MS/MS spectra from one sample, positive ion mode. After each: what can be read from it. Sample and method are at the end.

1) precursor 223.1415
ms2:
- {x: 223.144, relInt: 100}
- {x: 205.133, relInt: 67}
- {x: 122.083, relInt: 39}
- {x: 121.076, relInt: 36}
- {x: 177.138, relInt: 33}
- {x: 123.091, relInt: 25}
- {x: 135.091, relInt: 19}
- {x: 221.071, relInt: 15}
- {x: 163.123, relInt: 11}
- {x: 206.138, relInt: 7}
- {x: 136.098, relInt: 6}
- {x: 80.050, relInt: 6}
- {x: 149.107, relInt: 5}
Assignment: Best ion formula, uncertain: C12H19N2O2+. Estimated probability 0.66. tR 319 s.
Peak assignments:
m/z 80.050 C5H6N+
m/z 121.076 C7H9N2+
m/z 123.091 C7H11N2+
m/z 135.091 C8H11N2+
m/z 149.107 C9H13N2+
m/z 163.123 C10H15N2+
m/z 177.138 C11H17N2+
m/z 205.133 C12H17N2O+
m/z 223.144 C12H19N2O2+ precursor

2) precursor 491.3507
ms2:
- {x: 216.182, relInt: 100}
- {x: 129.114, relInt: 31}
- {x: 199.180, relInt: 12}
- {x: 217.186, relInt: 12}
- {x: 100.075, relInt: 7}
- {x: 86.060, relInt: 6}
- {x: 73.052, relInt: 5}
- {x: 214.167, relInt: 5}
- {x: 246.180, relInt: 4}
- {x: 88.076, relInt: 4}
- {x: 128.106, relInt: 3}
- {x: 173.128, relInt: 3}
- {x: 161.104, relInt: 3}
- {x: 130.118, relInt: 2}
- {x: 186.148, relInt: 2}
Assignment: Fragments with one fitting formula: 86.060 C4H8NO+. Tentative formulas, best first: C25H51N2O5S+ (95% of fragment height). tR 398 s.

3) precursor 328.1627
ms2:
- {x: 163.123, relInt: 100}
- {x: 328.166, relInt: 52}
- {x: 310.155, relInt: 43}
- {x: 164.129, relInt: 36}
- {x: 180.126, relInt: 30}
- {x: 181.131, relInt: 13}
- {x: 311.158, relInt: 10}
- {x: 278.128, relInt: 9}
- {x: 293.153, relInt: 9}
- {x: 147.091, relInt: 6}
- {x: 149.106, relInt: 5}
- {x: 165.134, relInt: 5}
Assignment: Tentative formulas, best first: C18H22N3O3+ (81% of fragment height). tR 402 s.

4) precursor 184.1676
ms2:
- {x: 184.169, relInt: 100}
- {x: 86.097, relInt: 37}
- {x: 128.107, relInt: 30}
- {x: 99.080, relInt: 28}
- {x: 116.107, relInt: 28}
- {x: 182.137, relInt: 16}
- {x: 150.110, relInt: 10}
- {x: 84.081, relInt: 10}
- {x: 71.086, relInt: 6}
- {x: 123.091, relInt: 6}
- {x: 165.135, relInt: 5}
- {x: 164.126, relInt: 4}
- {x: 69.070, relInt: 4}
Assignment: C11H22NO+; most likely C11H21NO as [M+H]+. No structure assigned. Estimated probability 0.79. tR 406 s.
Ranked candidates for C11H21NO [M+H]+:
9% 3-methyl-N-[(E)-pent-3-enyl]pentanamide, CC=CCCNC(=O)CC(C)CC
4% N-pent-4-enylhexanamide, C=CCCCNC(=O)CCCCC
87% something else
Peak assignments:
m/z 69.070 C5H9+
m/z 71.086 C5H11+
m/z 84.081 C5H10N+
m/z 86.097 C5H12N+
m/z 99.080 C6H11O+
m/z 116.107 C6H14NO+
m/z 128.107 C7H14NO+
m/z 184.169 C11H22NO+ precursor

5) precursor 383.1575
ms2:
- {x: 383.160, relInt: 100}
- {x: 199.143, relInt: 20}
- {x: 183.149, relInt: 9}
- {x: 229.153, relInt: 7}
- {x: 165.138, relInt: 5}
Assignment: Best ion formula, uncertain: C16H28N2NaO5S+. Another ion of the same compound would help confirm this. Estimated probability 0.68. tR 370 s.
Peak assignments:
m/z 165.138 C10H17N2+
m/z 183.149 C10H19N2O+
m/z 383.160 C16H28N2NaO5S+ precursor

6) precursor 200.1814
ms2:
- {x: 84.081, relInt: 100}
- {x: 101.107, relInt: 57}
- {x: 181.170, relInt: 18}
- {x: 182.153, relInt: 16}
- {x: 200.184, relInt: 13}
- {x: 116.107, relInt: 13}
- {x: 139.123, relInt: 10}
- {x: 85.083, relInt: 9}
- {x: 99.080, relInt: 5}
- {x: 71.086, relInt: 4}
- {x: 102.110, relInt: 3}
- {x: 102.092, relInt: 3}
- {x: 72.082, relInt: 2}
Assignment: Unknown. tR 400 s.

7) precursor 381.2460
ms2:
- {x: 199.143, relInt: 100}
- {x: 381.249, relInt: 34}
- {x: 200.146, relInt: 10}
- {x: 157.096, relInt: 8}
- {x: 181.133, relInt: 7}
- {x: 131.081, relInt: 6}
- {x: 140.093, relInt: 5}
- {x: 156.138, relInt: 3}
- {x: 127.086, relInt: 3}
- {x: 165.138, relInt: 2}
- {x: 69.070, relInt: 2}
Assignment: Best ion formula, uncertain: C19H33N4O4+. Estimated probability 0.66. tR 363 s.
Peak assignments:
m/z 131.081 C5H11N2O2+
m/z 157.096 C7H13N2O2+
m/z 181.133 C10H17N2O+
m/z 199.143 C10H19N2O2+
m/z 381.249 C19H33N4O4+ precursor

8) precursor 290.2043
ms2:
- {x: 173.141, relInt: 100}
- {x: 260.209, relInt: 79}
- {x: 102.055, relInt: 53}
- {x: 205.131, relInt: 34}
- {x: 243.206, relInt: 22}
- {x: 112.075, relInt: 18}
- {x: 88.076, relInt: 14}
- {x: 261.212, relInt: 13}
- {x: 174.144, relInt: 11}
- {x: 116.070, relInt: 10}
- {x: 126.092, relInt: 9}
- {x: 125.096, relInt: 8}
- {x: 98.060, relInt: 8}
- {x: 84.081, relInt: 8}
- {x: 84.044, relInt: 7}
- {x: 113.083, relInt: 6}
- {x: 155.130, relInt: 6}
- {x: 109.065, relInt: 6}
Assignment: C13H28N3O4+; most likely C13H27N3O4 as [M+H]+. No structure assigned. Estimated probability 0.88. tR 416 s.
Peak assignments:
m/z 84.044 C4H6NO+
m/z 84.081 C5H10N+
m/z 88.076 C4H10NO+
m/z 98.060 C5H8NO+
m/z 102.055 C4H8NO2+
m/z 109.065 C7H9O+
m/z 112.075 C6H10NO+
m/z 116.070 C5H10NO2+
m/z 125.096 C8H13O+
m/z 126.092 C7H12NO+

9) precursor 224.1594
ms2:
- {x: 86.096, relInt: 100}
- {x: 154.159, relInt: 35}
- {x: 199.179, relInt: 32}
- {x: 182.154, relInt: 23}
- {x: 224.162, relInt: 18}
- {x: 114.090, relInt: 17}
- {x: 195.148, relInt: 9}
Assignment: Fragments with one fitting formula: 86.096 C5H12N+. Often a marker: 86.096 (leucine or isoleucine immonium); isomers are possible. tR 335 s.

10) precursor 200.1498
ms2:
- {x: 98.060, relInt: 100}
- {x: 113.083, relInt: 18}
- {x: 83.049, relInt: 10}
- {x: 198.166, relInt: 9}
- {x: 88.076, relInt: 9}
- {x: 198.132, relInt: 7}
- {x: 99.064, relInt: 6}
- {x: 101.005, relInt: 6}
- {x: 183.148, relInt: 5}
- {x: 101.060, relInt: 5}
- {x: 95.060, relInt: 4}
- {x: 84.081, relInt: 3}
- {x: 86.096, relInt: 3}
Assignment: No annotation. tR 304 s.

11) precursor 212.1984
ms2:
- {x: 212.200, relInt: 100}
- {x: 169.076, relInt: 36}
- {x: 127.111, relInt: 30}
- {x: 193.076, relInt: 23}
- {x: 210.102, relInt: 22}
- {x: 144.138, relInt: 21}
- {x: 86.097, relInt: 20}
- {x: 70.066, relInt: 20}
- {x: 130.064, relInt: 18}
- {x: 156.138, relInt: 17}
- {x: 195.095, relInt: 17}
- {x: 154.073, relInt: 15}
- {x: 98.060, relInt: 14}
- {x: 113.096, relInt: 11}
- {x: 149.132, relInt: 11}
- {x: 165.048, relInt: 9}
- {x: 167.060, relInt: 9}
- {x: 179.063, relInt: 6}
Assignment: Best ion formula, uncertain: C13H26NO+. tR 448 s.

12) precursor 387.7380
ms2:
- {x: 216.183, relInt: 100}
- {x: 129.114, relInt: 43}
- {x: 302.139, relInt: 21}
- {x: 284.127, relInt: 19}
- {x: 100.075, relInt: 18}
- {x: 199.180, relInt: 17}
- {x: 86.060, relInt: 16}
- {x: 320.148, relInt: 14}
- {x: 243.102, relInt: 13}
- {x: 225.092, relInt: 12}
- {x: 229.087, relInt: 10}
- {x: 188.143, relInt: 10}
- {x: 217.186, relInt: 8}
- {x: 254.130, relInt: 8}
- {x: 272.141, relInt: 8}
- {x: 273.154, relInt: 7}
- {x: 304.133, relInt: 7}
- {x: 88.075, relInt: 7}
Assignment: Fragments with one fitting formula: 88.075 C4H10NO+, 86.060 C4H8NO+. tR 401 s.

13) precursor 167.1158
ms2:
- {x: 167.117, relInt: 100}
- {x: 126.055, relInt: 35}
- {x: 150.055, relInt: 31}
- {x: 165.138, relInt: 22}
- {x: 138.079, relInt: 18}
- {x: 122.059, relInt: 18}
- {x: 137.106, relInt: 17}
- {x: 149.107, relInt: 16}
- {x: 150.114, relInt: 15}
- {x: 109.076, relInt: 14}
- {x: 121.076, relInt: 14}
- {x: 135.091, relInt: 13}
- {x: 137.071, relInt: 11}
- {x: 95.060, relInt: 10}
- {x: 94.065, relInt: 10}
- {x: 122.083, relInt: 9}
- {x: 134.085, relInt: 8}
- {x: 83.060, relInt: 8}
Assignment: C9H15N2O+; most likely C9H14N2O as [M+H]+. No structure assigned. Estimated probability 0.87. tR 307 s.
Peak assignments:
m/z 83.060 C4H7N2+
m/z 94.065 C6H8N+
m/z 95.060 C5H7N2+
m/z 109.076 C6H9N2+
m/z 121.076 C7H9N2+
m/z 122.059 C7H8NO+
m/z 135.091 C8H11N2+
m/z 137.071 C7H9N2O+
m/z 137.106 C8H13N2+
m/z 149.107 C9H13N2+
m/z 167.117 C9H15N2O+ precursor

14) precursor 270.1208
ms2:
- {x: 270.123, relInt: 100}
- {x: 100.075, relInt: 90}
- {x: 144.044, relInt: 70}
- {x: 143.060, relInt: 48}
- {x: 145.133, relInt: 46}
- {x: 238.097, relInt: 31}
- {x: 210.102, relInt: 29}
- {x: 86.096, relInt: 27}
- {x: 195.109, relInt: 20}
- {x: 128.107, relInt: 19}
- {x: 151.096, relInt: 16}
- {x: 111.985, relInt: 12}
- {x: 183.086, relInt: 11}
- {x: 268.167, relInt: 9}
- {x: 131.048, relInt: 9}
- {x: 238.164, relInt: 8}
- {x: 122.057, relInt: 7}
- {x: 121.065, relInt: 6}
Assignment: Best ion formula, uncertain: C15H16N3O2+. Estimated probability 0.69. tR 451 s.
Peak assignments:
m/z 100.075 C5H10NO+
m/z 121.065 C8H9O+
m/z 131.048 C9H7O+
m/z 143.060 C9H7N2+
m/z 144.044 C9H6NO+
m/z 210.102 C13H12N3+
m/z 238.097 C14H12N3O+
m/z 270.123 C15H16N3O2+ precursor

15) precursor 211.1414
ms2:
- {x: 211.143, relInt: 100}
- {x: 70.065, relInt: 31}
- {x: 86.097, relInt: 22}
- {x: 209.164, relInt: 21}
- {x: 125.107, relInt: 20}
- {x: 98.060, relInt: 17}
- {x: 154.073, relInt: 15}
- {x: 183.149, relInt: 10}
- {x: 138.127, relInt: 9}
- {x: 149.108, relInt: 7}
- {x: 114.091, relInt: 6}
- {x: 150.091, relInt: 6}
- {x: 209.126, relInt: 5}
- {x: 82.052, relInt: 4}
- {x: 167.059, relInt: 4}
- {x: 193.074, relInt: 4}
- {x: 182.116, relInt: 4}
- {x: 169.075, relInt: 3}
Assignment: Likely Cyclo(proline-leucine), CC(C)CC1NC(=O)C2CCCN2C1=O or a close isomer (C11H18N2O2, [M+H]+). Class: Carboxylic acids and derivatives. Estimated probability 0.74. tR 381 s.
Ranked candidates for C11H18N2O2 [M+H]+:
74% Cyclo(proline-leucine), CC(C)CC1NC(=O)C2CCCN2C1=O
26% something else
Peak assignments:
m/z 70.065 C4H8N+
m/z 86.097 C5H12N+
m/z 98.060 C5H8NO+
m/z 114.091 C6H12NO+
m/z 125.107 C7H13N2+
m/z 138.127 C9H16N+
m/z 149.108 C9H13N2+
m/z 150.091 C9H12NO+
m/z 182.116 C10H16NO2+
m/z 183.149 C10H19N2O+
m/z 211.143 C11H19N2O2+ precursor

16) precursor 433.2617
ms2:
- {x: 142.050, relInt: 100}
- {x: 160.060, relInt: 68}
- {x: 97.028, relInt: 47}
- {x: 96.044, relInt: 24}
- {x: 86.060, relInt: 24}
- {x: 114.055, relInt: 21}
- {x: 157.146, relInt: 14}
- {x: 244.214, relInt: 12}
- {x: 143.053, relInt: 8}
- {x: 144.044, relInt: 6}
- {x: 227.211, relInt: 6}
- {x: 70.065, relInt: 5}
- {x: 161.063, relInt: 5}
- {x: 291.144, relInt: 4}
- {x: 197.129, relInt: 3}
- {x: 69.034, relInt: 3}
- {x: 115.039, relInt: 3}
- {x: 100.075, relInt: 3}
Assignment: Fragments with one fitting formula: 114.055 C5H8NO2+, 86.060 C4H8NO+, 70.065 C4H8N+. tR 444 s.

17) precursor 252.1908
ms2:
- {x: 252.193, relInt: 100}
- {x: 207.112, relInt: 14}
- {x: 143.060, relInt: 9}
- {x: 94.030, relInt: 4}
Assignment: Best ion formula, uncertain: C13H27NNaO2+. Another ion of the same compound would help confirm this. tR 468 s.

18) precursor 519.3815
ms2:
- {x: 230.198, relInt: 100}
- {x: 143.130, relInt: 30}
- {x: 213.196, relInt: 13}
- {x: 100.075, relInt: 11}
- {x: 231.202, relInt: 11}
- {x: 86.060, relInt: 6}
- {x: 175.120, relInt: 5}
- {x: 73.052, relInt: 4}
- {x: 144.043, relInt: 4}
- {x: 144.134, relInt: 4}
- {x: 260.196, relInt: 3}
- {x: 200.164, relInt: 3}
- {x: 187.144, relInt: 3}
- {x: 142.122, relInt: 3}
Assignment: Fragments with one fitting formula: 86.060 C4H8NO+. Tentative formulas, best first: C27H55N2O5S+ (88% of fragment height). tR 482 s.

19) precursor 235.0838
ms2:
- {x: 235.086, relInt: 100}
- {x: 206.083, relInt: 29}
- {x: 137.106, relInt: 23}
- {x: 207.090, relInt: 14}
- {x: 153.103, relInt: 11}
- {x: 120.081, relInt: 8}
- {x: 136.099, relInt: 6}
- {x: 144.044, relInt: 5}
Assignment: Losses from the precursor: CO to 207.090, H3PO4 to 137.106. Fragments with one fitting formula: 120.081 C8H10N+. Often a marker: 120.081 (phenylalanine immonium); isomers are possible. tR 344 s.

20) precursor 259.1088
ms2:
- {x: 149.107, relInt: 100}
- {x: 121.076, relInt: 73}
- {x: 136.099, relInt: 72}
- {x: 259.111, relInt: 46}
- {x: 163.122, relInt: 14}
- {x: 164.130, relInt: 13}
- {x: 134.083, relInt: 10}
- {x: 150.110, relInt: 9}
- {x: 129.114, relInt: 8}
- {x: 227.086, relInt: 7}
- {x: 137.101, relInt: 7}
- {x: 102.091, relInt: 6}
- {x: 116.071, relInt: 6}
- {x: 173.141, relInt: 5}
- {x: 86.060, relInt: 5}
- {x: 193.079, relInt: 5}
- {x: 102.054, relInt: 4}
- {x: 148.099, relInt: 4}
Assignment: Fragments with one fitting formula: 86.060 C4H8NO+. Tentative formulas, best first: C14H15N2O3+ (71% of fragment height); C11H19N2O3S+ (89% of fragment height). tR 474 s.

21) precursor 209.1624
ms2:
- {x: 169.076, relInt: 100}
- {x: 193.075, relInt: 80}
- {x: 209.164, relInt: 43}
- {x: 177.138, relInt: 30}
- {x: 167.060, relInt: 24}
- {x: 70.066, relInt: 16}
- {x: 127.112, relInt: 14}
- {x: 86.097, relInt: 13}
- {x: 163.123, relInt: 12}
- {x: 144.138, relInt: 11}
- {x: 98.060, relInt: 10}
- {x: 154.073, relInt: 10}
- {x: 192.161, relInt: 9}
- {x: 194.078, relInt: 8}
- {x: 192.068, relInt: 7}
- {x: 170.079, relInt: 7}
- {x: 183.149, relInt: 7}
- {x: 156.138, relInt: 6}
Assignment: Fragments with one fitting formula: 86.097 C5H12N+, 70.066 C4H8N+. Often a marker: 70.066 (proline immonium); isomers are possible. tR 466 s.

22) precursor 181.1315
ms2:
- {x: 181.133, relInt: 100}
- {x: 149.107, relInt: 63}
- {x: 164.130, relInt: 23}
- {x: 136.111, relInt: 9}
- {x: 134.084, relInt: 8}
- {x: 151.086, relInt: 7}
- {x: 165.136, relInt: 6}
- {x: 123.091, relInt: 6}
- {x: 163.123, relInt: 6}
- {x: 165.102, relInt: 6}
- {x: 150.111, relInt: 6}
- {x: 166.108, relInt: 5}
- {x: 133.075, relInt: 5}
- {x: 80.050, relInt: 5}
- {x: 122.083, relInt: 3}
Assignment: C10H17N2O+; most likely C10H16N2O as [M+H]+. No structure assigned. Estimated probability 0.89. tR 472 s.
Ranked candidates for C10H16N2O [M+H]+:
36% 1-oxido-2,5-di(propan-2-yl)pyrazin-1-ium, CC(C)c1c[n+]([O-])c(C(C)C)cn1
64% something else
Peak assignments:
m/z 80.050 C5H6N+
m/z 123.091 C7H11N2+
m/z 133.075 C8H9N2+
m/z 136.111 C9H14N+
m/z 149.107 C9H13N2+
m/z 151.086 C8H11N2O+
m/z 163.123 C10H15N2+
m/z 165.102 C9H13N2O+
m/z 181.133 C10H17N2O+ precursor

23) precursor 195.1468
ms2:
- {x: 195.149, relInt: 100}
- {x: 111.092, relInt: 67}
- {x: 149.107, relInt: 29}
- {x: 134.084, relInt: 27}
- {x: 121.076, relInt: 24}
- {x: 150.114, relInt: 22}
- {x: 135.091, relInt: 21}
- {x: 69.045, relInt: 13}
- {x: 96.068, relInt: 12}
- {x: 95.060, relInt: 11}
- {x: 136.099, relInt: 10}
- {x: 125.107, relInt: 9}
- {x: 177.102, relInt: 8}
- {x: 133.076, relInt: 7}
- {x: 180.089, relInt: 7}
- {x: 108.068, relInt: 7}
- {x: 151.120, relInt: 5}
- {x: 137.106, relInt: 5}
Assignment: Fragments with one fitting formula: 125.107 C7H13N2+. tR 307 s.

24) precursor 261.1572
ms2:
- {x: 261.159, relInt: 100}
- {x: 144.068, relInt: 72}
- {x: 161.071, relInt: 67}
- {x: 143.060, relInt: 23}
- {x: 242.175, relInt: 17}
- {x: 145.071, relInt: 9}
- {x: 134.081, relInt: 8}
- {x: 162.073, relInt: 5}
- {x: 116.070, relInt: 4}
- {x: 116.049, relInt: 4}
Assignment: Best ion formula, uncertain: C15H21N2O2+. Estimated probability 0.58. tR 398 s.
Peak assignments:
m/z 116.049 C8H6N+
m/z 116.070 C5H10NO2+
m/z 143.060 C9H7N2+
m/z 161.071 C9H9N2O+
m/z 261.159 C15H21N2O2+ precursor

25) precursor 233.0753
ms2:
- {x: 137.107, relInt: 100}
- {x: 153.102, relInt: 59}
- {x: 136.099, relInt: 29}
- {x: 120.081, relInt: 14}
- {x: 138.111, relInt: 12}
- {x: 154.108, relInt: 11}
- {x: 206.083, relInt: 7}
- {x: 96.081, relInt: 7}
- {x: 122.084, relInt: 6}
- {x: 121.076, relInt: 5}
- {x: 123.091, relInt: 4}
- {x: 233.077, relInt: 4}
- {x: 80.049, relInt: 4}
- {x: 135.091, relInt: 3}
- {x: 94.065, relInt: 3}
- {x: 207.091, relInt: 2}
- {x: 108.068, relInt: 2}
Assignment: Fragments with one fitting formula: 120.081 C8H10N+. Tentative formulas, best first: C12H13N2OS+ (80% of fragment height); C9H17N2OS2+ (78% of fragment height). tR 339 s.

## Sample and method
Species: Burkholderia
Instrument: impact
Preparation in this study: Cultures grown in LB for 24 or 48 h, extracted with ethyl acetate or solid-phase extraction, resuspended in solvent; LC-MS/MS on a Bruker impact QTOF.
Extract: ethyl acetate
Time: 48 h
Medium: LB
Strain: Burkholderia cenocepacia K56-2
Title: Burkholderia trimethoprim LB
